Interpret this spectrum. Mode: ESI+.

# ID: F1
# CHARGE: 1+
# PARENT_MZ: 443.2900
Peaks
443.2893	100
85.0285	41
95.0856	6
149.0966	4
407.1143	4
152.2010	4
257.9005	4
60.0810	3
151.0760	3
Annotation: Ion formula C26H39N2O4+; adduct and structure open. A better scan would help confirm this. Estimated probability 0.90. Eluted at 315 s.

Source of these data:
Sample origin: Mus musculus
Mass spectrometer: Q Exactive
Preparation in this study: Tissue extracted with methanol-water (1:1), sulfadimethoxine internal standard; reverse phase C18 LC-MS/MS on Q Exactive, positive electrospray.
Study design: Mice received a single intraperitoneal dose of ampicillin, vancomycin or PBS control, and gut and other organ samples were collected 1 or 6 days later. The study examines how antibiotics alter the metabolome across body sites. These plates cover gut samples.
Extract: methanol-water (1:1)
Method: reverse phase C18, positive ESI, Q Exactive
Material: colon
Data set: ABX 3D Mouse Plates 1-16
Tags: 3DMouse
